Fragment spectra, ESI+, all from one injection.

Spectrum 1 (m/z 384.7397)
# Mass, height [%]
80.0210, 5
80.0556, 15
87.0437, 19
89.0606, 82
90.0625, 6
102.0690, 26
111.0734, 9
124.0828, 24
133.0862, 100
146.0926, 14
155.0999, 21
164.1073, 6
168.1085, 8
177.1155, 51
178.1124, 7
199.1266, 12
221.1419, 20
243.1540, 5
Low-mass fragments fit 89.0606 C4H9O2+, 87.0437 C4H7O2+. Commonly read as 89.0606 (polyethylene glycol unit), though other structures fit. It comes off at 3.4 min.

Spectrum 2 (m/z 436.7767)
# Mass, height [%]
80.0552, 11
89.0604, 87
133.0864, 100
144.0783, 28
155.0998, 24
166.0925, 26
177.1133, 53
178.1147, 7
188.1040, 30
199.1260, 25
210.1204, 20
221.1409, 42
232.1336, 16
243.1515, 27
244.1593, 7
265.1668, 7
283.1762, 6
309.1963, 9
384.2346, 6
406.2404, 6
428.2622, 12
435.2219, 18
Low-mass fragments fit 133.0864 C6H13O3+, 89.0604 C4H9O2+. Commonly read as 133.0864 (polyethylene glycol unit), 89.0604 (polyethylene glycol unit), though other structures fit. It comes off at 3.5 min.

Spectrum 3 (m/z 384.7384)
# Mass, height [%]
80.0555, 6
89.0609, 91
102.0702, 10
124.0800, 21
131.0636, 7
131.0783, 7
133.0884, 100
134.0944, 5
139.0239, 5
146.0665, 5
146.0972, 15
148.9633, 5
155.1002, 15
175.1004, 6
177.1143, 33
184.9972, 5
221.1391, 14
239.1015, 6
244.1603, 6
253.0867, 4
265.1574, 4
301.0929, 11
Low-mass fragments fit 146.0972 C10H12N+, 89.0609 C4H9O2+. Commonly read as 89.0609 (polyethylene glycol unit), though other structures fit. It comes off at 3.4 min.

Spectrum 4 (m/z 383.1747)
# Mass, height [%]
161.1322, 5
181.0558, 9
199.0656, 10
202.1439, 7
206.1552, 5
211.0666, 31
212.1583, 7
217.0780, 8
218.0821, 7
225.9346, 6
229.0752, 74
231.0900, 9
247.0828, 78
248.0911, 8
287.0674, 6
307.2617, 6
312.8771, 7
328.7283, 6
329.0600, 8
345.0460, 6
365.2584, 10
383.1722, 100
Low-mass fragments fit 161.1322 C12H17+. It comes off at 3.5 min.

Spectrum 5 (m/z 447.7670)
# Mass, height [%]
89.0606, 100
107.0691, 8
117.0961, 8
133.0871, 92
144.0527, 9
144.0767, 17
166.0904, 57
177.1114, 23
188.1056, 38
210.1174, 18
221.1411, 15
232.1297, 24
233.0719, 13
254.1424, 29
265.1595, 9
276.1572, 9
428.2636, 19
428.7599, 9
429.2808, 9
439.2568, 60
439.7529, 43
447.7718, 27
Low-mass fragments fit 133.0871 C6H13O3+, 89.0606 C4H9O2+. Commonly read as 133.0871 (polyethylene glycol unit), 89.0606 (polyethylene glycol unit), though other structures fit. It comes off at 3.5 min.

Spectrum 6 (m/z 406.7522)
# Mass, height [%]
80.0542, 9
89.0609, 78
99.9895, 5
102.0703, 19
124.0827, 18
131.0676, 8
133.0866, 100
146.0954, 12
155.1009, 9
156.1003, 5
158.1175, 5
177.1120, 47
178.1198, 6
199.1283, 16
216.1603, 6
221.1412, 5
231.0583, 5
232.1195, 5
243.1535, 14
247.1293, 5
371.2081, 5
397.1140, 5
Low-mass fragments fit 133.0866 C6H13O3+, 89.0609 C4H9O2+. Commonly read as 133.0866 (polyethylene glycol unit), 89.0609 (polyethylene glycol unit), though other structures fit. It comes off at 3.4 min.

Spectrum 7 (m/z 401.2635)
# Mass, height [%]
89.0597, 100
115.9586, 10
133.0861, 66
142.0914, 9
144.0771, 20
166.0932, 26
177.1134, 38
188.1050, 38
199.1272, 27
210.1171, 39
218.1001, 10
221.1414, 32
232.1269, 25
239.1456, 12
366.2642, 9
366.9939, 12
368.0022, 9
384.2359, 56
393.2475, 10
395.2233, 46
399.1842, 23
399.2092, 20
Ion formula probably C20H37N2O6+. This scan alone may not settle the call. It comes off at 3.4 min.

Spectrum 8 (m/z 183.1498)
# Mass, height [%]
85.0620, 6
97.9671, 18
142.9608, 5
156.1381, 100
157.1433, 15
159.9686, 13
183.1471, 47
C10H19N2O+; most likely C10H18N2O as [M+H]+. No structure assigned. This scan alone may not settle the call. It comes off at 3.4 min.
Fragment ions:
156.1381 C9H18NO+ (loss of HCN)

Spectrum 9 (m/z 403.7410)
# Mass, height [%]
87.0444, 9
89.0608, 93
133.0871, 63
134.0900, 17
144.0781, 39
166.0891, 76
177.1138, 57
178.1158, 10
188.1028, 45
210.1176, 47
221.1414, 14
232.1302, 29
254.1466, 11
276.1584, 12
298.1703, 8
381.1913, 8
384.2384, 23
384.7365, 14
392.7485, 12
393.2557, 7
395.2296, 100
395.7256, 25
Low-mass fragments fit 133.0871 C6H13O3+, 89.0608 C4H9O2+, 87.0444 C4H7O2+. Commonly read as 133.0871 (polyethylene glycol unit), 89.0608 (polyethylene glycol unit), though other structures fit. It comes off at 3.4 min.

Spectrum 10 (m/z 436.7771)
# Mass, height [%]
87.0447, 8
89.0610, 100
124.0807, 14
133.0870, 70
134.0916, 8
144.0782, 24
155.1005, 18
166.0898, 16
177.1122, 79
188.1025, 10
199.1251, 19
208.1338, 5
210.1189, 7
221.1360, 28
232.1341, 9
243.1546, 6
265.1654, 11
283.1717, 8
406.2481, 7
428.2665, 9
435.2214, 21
Low-mass fragments fit 133.0870 C6H13O3+, 87.0447 C4H7O2+. Commonly read as 133.0870 (polyethylene glycol unit), though other structures fit. It comes off at 3.5 min.

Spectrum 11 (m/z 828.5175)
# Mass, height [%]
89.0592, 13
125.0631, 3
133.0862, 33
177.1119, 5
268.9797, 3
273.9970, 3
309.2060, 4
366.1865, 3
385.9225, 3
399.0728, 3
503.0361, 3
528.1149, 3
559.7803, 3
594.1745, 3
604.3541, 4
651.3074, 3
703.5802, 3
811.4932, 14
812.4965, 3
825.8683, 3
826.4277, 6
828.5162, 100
Likely OCCOCCOCCOCCOCCOCCOCCOCCOCCOCCOCCOCCOCCOCCOCCOCCOCCOCCO (C36H74O19, [M+NH4]+). It comes off at 3.4 min.
Candidates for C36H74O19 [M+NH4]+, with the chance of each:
OCCOCCOCCOCCOCCOCCOCCOCCOCCOCCOCCOCCOCCOCCOCCOCCOCCOCCO: 0.73
none of these: 0.27
Fragment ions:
89.0592 C4H9O2+ (piece *CCOCCO)
133.0862 C6H13O3+ (piece *CCOCCOCCO)
177.1119 C8H17O4+ (piece *CCOCCOCCOCCO)
268.9797 C6H5O12+
309.2060 C18H29O4+
366.1865 C26H24NO+
811.4932 C36H75O19+ (loss of NH3)
828.5162 precursor

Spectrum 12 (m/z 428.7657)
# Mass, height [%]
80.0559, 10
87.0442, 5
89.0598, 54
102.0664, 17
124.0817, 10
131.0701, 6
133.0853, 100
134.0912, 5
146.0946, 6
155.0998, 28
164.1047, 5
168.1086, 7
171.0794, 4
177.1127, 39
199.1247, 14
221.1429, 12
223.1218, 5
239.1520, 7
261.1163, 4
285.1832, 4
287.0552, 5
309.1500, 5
Low-mass fragments fit 89.0598 C4H9O2+, 87.0442 C4H7O2+. Commonly read as 89.0598 (polyethylene glycol unit), though other structures fit. It comes off at 3.5 min.

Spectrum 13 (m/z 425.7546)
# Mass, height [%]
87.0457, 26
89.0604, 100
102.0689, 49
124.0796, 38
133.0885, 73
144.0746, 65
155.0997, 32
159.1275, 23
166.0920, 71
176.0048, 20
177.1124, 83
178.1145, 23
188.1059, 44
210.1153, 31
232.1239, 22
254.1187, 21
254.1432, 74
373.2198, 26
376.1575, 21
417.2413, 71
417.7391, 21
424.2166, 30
Low-mass fragments fit 89.0604 C4H9O2+. Commonly read as 89.0604 (polyethylene glycol unit), though other structures fit. It comes off at 3.5 min.

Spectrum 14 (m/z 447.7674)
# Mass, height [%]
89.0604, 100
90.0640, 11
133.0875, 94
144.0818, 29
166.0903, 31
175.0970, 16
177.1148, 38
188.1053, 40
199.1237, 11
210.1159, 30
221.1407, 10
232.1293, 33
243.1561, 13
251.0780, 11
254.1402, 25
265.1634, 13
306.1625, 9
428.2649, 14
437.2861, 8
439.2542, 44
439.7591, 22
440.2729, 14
Low-mass fragments fit 144.0818 C10H10N+, 89.0604 C4H9O2+. Commonly read as 89.0604 (polyethylene glycol unit), though other structures fit. It comes off at 3.5 min.

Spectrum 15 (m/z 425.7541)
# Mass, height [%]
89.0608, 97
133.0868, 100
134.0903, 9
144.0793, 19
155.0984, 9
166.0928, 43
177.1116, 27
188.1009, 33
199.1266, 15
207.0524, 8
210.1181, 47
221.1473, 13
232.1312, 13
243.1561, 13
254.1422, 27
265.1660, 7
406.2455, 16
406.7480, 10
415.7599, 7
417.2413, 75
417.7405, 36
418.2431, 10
Low-mass fragments fit 133.0868 C6H13O3+, 89.0608 C4H9O2+. Commonly read as 133.0868 (polyethylene glycol unit), 89.0608 (polyethylene glycol unit), though other structures fit. It comes off at 3.4 min.

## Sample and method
Sample origin: Homo sapiens
Mass spectrometer: maXis
Study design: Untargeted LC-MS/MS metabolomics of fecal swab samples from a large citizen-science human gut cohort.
Clinical group: unhealthy (not otherwise specified)
Material: feces
Extract: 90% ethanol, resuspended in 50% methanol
Title: AmericanGut3K dataset
MassIVE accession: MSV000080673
